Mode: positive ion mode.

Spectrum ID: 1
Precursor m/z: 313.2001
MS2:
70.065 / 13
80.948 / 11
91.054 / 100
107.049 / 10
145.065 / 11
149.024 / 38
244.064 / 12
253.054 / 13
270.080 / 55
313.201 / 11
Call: Fragments with one fitting formula: 107.049 C7H7O+, 91.054 C7H7+, 70.065 C4H8N+. Possible markers: 91.054 (benzyl or tropylium). RT = 822 s

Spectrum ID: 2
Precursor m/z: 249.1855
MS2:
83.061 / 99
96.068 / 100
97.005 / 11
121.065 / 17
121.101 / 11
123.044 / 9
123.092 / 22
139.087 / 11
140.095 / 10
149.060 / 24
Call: Composition C16H25O2+; not identified further. A better scan would help confirm this. RT = 823 s

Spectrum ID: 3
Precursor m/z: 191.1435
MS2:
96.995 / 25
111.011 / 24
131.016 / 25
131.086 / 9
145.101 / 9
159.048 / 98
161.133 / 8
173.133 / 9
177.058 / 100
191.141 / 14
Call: Tentative composition C13H19O+. Some main peaks are unassigned, so the spectrum may be mixed. RT = 824 s

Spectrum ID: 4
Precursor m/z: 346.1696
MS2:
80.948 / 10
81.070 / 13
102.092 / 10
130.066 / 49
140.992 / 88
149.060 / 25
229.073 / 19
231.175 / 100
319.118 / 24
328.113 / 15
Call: Fragments with one fitting formula: 130.066 C9H8N+, 102.092 C5H12NO+, 81.070 C6H9+. Possible markers: 130.066 (indole methylene). RT = 821 s

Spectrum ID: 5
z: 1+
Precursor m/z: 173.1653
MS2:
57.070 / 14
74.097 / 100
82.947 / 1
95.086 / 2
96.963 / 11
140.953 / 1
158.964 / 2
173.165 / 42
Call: Tentatively N,N'-Dibutylurea, CCCCNC(=O)NCCCC or a related isomer (C9H20N2O, [M+H]+). RT = 823 s.
Peaks: 173.165 = precursor; 74.097 = C4H12N+ (loss of C5H9NO); 57.070 = C4H9+ (loss of C5H12N2O)
Candidates for C9H20N2O [M+H]+, with the chance of each: N,N'-Dibutylurea, CCCCNC(=O)NCCCC: 0.47; something else: 0.53

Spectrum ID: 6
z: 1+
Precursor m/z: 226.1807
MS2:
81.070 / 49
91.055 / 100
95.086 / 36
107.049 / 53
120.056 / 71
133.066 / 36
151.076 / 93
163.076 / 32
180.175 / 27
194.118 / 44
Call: Likely formula C13H23NO2 ([M+H]+, ion C13H24NO2+). RT = 822 s.
Peaks: 180.175 = C12H22N+ (loss of CH2O2); 107.049 = C7H7O+ (loss of C6H17NO); 95.086 = C7H11+ (loss of C6H13NO2); 91.055 = C7H7+ (loss of C6H17NO2); 81.070 = C6H9+ (loss of C7H15NO2)

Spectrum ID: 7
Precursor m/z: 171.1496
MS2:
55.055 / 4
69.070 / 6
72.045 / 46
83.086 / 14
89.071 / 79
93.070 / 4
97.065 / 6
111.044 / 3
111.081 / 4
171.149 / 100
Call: Tentatively 3-Cyclohexyl-1,1-dimethylurea, CN(C)C(=O)NC1CCCCC1 (C9H18N2O, [M+H]+). RT = 823 s.
Peaks: 171.149 = precursor; 111.081 = C7H11O+ (loss of C2H8N2); 97.065 = C6H9O+ (loss of C3H10N2); 93.070 = C7H9+ (loss of C2H10N2O); 89.071 = C3H9N2O+ (loss of C6H10); 83.086 = C6H11+ (loss of C3H8N2O); 72.045 = C3H6NO+ (loss of C6H13N); 69.070 = C5H9+ (loss of C4H10N2O); 55.055 = C4H7+ (loss of C5H12N2O)
Candidates for C9H18N2O [M+H]+, with the chance of each: 3-Cyclohexyl-1,1-dimethylurea, CN(C)C(=O)NC1CCCCC1: 0.63; something else: 0.37

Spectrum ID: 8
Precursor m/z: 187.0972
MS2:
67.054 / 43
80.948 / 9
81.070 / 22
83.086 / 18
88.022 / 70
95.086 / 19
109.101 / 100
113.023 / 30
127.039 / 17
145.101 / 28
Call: Likely formula C9H14O4 ([M+H]+, ion C9H15O4+). RT = 821 s.
Peaks: 127.039 = C6H7O3+ (loss of C3H8O); 113.023 = C5H5O3+ (loss of C4H10O); 109.101 = C8H13+ (loss of CH2O4); 95.086 = C7H11+ (loss of C2H4O4); 83.086 = C6H11+ (loss of C3H4O4); 81.070 = C6H9+ (loss of C3H6O4); 67.054 = C5H7+ (loss of C4H8O4)

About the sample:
Instrument: Q Exactive
Study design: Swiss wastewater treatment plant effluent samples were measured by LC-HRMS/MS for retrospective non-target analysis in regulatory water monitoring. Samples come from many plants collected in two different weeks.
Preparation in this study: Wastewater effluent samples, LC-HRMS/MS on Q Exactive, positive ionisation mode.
Method: positive mode LC-MS/MS Q Exactive
Material: wastewater effluent
Data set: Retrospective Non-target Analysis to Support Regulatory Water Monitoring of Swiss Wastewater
